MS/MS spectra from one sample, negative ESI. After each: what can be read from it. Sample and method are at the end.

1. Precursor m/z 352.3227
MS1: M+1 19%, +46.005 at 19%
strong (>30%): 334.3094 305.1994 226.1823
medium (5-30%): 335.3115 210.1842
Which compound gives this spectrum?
Ion formula C22H42NO2-; adduct and structure open. A better scan would help confirm this. RT = 525 s

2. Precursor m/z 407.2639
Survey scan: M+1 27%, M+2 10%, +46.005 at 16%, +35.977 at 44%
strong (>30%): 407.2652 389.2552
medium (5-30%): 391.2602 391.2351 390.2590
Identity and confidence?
Best ion formula, uncertain: C20H39O8-. A better scan would help confirm this. Estimated probability 0.82. RT = 528 s.
Peak formulas, by exact mass: 389.2552: C20H37O7- loss of H2O; 391.2351: C19H35O8- loss of CH4; 407.2652: C20H39O8- (precursor)

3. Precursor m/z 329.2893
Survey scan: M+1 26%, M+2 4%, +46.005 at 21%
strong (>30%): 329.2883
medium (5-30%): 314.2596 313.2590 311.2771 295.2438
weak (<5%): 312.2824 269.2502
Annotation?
Best ion formula, uncertain: C20H41OS-. A better scan would help confirm this. RT = 531 s

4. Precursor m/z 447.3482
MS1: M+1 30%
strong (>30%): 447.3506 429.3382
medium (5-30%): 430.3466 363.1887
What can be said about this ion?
Likely formula C28H48O4 ([M-H]-, ion C28H47O4-). Estimated probability 0.79. RT = 533 s.
Ranked candidates for C28H48O4 [M-H]-: ergost-7-ene-3beta, 5alpha, 6beta, 9alpha-tetrol, CC(C)C(C)CCC(C)C1CCC2C3=CC(O)C4(O)CC(O)CCC4(C)C3(O)CCC21C (0.07); C=C(CCC(C)C1CCC2C3CC(O)C4(O)CC(O)CC(O)C4(C)C3CCC12C)C(C)C (0.04); other (0.89)
Peak formulas, by exact mass: 429.3382: C28H45O3- loss of H2O; 430.3466: C28H46O3-•; 447.3506: C28H47O4- (precursor)

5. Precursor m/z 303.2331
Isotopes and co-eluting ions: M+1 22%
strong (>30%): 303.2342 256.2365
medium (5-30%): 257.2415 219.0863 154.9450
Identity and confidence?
Best ion formula, uncertain: C20H31O2-. A better scan would help confirm this. Some main peaks are unassigned, so the spectrum may be mixed. RT = 537 s

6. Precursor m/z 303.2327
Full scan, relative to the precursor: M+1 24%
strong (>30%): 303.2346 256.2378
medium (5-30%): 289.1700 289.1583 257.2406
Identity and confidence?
Best ion formula, uncertain: C20H31O2-. A better scan would help confirm this. Some main peaks are unassigned, so the spectrum may be mixed. RT = 538 s

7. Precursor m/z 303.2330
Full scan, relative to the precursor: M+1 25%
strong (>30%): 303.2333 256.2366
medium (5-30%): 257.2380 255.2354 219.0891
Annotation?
Best ion formula, uncertain: C20H31O2-. A better scan would help confirm this. Some main peaks are unassigned, so the spectrum may be mixed. RT = 539 s

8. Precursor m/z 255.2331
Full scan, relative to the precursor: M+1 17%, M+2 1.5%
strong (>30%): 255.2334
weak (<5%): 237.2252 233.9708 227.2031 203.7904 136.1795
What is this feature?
Ion formula C16H31O2-; adduct and structure open. RT = 540 s

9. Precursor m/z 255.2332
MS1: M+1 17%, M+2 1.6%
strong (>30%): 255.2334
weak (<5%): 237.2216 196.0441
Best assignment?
Ion formula C16H31O2-; adduct and structure open. A better scan would help confirm this. Estimated probability 0.91. RT = 541 s.
Peak formulas, by exact mass: 237.2216: C16H29O- loss of H2O; 255.2334: C16H31O2- (precursor)

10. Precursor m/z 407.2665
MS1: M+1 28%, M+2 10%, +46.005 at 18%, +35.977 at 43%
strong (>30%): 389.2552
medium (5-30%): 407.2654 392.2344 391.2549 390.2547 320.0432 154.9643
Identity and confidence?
Ion formula C20H39O8-; adduct and structure open. A better scan would help confirm this. Estimated probability 0.91. RT = 543 s.
Peak formulas, by exact mass: 389.2552: C20H37O7- loss of H2O; 407.2654: C20H39O8- (precursor)

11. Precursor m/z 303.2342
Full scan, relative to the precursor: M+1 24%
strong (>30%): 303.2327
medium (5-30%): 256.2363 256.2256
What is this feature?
Best ion formula, uncertain: C20H31O2-. A better scan would help confirm this. RT = 545 s

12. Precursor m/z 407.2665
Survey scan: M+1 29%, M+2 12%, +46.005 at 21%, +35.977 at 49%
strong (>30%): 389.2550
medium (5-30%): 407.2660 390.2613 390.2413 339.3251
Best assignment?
Ion formula C20H39O8-; adduct and structure open. A better scan would help confirm this. Estimated probability 0.91. RT = 550 s.
Peak formulas, by exact mass: 389.2550: C20H37O7- loss of H2O; 407.2660: C20H39O8- (precursor)

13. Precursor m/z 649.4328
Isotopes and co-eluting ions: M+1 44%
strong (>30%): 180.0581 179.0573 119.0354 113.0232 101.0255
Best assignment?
Ion formula C37H61O9-; adduct and structure open. A better scan would help confirm this. RT = 553 s

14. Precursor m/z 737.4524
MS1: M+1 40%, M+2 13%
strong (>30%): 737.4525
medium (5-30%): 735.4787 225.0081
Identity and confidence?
Likely the lipid SQDG 28:0 (C37H70O12S, [M-H]-). Estimated probability 0.72. RT = 555 s.
Peak formulas, by exact mass: 225.0081: C6H9O7S-; 737.4525: C37H69O12S- (precursor)

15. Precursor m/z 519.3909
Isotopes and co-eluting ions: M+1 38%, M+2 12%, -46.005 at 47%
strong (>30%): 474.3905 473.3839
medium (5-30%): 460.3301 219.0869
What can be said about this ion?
Best ion formula, uncertain: C28H55O8-. A better scan would help confirm this. Estimated probability 0.89. RT = 566 s.
Peak formulas, by exact mass: 219.0869: C9H15O6-; 473.3839: C27H53O6- loss of CH2O2

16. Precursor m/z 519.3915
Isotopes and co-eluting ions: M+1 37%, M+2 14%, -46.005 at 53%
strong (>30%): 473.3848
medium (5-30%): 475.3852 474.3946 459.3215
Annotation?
Ion formula C28H55O8-; adduct and structure open. A better scan would help confirm this. Estimated probability 0.92. RT = 568 s.
Peak formulas, by exact mass: 473.3848: C27H53O6- loss of CH2O2

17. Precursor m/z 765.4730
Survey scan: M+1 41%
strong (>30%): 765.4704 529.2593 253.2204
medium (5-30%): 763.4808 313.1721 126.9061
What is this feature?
Likely formula C42H71O10P ([M-H]-, ion C42H70O10P-). RT = 571 s

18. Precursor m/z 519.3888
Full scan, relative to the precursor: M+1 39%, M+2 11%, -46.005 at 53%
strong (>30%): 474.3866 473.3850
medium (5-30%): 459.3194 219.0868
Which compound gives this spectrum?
Ion formula C28H55O8-; adduct and structure open. A better scan would help confirm this. Estimated probability 0.95. RT = 573 s.
Peak formulas, by exact mass: 219.0868: C9H15O6-; 473.3850: C27H53O6- loss of CH2O2

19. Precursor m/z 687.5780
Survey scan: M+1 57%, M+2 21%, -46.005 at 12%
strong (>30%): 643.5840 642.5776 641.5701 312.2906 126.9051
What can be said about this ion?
Reads as inorganic or metal-containing ion. Estimated probability 0.80. RT = 574 s

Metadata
Sample origin: Asparagopsis taxiformis
Instrument: Bruker timsTOF
Sampling year: 2021
Time: Winter
Material: gametophyte thalli
Run details: sample source: sample; month: 12
Dataset: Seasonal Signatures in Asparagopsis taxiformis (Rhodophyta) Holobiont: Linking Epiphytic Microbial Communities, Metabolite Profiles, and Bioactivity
